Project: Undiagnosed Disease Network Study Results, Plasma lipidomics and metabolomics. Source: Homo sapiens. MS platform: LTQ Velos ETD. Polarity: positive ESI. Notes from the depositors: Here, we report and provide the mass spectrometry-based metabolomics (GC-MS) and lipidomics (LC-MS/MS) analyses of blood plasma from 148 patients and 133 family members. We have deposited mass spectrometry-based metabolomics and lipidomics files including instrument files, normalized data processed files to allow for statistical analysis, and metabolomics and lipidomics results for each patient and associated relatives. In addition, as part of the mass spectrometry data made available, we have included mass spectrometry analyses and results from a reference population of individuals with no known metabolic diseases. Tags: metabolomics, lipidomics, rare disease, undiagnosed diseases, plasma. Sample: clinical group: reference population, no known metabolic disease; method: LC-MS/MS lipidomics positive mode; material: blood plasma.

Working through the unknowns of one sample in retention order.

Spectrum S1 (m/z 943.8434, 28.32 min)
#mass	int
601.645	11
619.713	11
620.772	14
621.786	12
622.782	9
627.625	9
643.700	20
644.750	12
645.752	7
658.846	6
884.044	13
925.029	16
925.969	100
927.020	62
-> Best ion formula, uncertain: C59H111N2O6+. Another ion of the same compound would help confirm this.

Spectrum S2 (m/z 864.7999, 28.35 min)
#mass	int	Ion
563.629	3
565.570	100
577.558	60	C38H73O3+
591.558	80
847.806	11
-> Best ion formula, uncertain: C54H106NO6+. This scan alone may not settle the call. Estimated probability 0.74.

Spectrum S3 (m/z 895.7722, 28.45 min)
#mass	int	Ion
591.630	9
599.614	19	C42H79O+
603.679	4
611.626	5
613.624	100	C41H82NaO+
614.597	9
625.636	57
626.589	5
627.615	3
639.627	26	C41H83O4+
-> Ion C56H104NaO6+, likely [M+Na]+ of C56H104O6; structure open. Class: Glycerolipids. This scan alone may not settle the call. Estimated probability 0.92.

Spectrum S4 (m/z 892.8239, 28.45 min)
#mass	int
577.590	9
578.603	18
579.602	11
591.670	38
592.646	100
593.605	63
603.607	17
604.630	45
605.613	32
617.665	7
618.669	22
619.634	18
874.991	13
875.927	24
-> Composition C56H108NO6+; not identified further. What was isolated is the M+2 isotope of that ion.

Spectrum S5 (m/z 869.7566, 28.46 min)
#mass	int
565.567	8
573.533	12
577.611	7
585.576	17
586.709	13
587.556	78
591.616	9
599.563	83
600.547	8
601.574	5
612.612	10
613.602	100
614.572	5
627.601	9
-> Composition C54H102NaO6+; not identified further. This scan alone may not settle the call.

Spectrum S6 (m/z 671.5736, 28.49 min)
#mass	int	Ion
95.085	3
109.101	3
135.117	5	C10H15+
147.117	7	C11H15+
149.133	4	C11H17+
161.133	7	C12H17+
175.148	4
215.180	2
243.211	3
303.230	100	C18H32NaO2+
304.234	13
369.352	17	C27H45+
370.355	4
671.576	64	C45H76NaO2+ precursor
-> A weak lead: CE 18:2, C45H76O2, [M+Na]+. Estimated probability 0.57.

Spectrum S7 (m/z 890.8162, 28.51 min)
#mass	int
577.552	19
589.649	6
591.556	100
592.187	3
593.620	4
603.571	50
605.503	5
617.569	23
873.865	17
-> Composition C56H108NO6+; not identified further. This scan alone may not settle the call.

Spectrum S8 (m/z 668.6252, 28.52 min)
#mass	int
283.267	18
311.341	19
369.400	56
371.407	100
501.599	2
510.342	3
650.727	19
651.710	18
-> Best ion formula, uncertain: C45H80NO2+. What was isolated is the M+2 isotope of that ion.

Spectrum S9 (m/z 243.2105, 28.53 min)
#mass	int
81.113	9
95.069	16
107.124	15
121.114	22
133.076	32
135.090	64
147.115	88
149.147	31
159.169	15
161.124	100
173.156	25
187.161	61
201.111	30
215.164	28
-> Composition C18H27+; not identified further. This scan alone may not settle the call. Much of the strong signal is not assigned to this ion.

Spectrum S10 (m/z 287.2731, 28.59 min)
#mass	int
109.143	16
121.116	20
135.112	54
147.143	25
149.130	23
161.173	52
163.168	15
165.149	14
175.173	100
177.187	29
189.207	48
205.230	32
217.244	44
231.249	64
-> Composition C21H35+; not identified further. This scan alone may not settle the call. Much of the strong signal is not assigned to this ion.

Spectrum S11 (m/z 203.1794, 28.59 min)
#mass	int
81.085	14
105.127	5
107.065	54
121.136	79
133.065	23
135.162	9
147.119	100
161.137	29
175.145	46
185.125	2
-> Composition C15H23+; not identified further. This scan alone may not settle the call. Much of the strong signal is not assigned to this ion.

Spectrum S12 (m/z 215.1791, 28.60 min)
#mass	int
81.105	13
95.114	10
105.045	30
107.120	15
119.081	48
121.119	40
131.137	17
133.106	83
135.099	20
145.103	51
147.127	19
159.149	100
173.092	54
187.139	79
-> No confident formula. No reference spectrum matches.

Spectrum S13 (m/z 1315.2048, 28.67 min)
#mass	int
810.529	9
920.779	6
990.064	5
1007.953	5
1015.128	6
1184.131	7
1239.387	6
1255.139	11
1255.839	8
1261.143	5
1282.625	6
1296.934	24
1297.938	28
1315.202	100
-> Best ion formula, uncertain: C90H156NO4+. Another ion of the same compound would help confirm this.

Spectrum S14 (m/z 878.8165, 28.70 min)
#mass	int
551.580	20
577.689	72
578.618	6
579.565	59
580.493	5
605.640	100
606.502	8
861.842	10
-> Composition C55H108NO6+; not identified further. This scan alone may not settle the call.

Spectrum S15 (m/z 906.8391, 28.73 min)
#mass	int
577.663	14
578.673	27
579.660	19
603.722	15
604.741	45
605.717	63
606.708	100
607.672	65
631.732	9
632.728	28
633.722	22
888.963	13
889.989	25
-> Best ion formula, uncertain: C57H110NO6+. What was isolated is the M+2 isotope of that ion.

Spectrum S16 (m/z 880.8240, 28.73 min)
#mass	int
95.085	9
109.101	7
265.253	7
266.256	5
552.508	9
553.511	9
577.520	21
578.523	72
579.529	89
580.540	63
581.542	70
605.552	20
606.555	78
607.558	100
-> Composition C55H108NO6+; not identified further. What was isolated is the M+2 isotope of that ion.

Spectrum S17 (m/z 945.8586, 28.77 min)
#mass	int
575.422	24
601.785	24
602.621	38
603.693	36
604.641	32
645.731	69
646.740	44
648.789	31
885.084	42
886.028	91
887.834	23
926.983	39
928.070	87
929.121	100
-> Composition C59H113N2O6+; not identified further. Another ion of the same compound would help confirm this.

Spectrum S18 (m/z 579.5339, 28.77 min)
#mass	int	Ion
95.085	59	C7H11+
96.089	3
97.101	24	C7H13+
109.101	45	C8H13+
110.105	3
111.117	12	C8H15+
123.117	25	C9H15+
125.133	4	C9H17+
137.133	12	C10H17+
151.149	5	C11H19+
221.227	3	C16H29+
239.238	16	C16H31O+
267.269	8	C18H35O+
579.535	100	C37H71O4+ precursor
-> Best ion formula, uncertain: C37H71O4+.

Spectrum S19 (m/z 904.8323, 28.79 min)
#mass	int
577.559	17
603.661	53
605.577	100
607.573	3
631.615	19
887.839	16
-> Composition C57H110NO6+; not identified further. This scan alone may not settle the call.

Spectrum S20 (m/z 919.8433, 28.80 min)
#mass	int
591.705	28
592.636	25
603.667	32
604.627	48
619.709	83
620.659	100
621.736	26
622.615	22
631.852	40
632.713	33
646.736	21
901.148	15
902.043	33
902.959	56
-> Best ion formula, uncertain: C57H111N2O6+. Another ion of the same compound would help confirm this.

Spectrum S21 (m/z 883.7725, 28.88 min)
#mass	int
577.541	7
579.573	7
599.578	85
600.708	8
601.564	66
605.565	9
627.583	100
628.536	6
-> Composition C55H104NaO6+; not identified further. This scan alone may not settle the call.

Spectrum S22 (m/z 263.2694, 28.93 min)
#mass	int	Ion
104.992	3
132.139	100	C7H18NO+
146.154	2
245.227	3
-> Best ion formula, uncertain: C14H35N2O2+. Estimated probability 0.74.

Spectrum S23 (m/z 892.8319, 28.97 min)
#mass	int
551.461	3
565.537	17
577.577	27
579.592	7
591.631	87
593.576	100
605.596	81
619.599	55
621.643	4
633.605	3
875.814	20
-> Best ion formula, uncertain: C56H110NO6+.

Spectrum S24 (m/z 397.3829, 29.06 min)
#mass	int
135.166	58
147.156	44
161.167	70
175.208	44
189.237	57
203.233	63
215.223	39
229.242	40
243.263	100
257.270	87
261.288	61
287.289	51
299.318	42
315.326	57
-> Best ion formula, uncertain: C29H49+. This scan alone may not settle the call. Much of the strong signal is not assigned to this ion.

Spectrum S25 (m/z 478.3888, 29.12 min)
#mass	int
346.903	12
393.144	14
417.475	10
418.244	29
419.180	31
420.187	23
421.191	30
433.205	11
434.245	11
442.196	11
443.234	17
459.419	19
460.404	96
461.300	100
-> Best ion formula, uncertain: C29H52NO4+.

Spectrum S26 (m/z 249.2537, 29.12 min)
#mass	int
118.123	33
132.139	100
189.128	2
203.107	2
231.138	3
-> Low-mass fragments fit 132.139 C7H18NO+, 118.123 C6H16NO+. No confident formula. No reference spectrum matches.

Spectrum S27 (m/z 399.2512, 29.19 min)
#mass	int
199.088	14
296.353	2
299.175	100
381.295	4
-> Best ion formula, uncertain: C18H40O7P+. This scan alone may not settle the call.

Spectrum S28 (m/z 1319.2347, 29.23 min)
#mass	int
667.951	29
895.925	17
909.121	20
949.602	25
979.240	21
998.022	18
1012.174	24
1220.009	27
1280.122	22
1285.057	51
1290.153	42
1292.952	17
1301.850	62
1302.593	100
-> Best ion formula, uncertain: C90H160NO4+. Another ion of the same compound would help confirm this. Much of the strong signal is not assigned to this ion.

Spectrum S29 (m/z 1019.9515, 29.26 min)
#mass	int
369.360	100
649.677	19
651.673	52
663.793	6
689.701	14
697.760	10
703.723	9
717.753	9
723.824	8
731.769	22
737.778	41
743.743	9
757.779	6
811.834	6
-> Best ion formula, uncertain: C72H123O2+. This scan alone may not settle the call. Much of the strong signal is not assigned to this ion.
